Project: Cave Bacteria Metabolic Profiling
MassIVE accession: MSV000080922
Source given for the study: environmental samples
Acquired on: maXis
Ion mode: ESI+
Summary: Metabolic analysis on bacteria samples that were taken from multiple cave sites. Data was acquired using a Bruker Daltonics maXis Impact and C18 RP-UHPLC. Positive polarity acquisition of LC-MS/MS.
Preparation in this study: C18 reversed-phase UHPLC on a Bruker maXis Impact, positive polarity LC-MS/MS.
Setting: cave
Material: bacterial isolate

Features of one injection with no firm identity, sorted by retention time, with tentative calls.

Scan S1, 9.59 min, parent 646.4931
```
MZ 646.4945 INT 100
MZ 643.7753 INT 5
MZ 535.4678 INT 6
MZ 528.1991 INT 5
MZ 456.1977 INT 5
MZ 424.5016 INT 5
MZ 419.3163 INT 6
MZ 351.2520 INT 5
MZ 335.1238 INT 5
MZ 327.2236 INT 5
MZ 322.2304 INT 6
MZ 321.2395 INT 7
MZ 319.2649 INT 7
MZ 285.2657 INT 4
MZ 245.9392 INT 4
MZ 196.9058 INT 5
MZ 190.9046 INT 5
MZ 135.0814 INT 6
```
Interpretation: Ion formula probably C37H69NNaO6+. Another ion of the same compound would help confirm this. (p = 0.57)

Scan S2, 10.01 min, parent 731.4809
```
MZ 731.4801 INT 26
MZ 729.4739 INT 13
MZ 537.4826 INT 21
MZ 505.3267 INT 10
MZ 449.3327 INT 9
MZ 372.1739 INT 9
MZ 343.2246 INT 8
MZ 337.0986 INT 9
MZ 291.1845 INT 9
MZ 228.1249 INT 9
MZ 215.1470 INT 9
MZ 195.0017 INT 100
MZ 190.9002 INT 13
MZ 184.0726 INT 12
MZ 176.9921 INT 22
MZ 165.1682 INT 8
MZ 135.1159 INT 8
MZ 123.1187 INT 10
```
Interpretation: Ion C37H73NaO10P+, likely [M+Na]+ of C37H73O10P; structure open. (p = 0.75)

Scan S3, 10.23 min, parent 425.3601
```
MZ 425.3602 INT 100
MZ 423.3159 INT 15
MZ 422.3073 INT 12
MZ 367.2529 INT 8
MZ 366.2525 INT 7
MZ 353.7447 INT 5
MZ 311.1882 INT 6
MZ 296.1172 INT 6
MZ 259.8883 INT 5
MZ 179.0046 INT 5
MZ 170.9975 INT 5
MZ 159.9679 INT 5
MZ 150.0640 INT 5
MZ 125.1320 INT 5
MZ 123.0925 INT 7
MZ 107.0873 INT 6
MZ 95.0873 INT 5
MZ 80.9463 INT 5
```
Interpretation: By mass alone: 123.0925 C7H11N2+, 107.0873 C8H11+, 95.0873 C7H11+.

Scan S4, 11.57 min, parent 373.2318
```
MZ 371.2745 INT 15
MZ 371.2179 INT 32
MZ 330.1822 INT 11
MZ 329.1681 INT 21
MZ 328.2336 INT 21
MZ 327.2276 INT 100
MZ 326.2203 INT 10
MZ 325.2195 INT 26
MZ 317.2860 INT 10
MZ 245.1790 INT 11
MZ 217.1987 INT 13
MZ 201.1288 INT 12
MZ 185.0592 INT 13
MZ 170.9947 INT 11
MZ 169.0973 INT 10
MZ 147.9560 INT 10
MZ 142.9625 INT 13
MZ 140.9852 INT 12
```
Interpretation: Precursor loses CH2O2 to 327.2276.
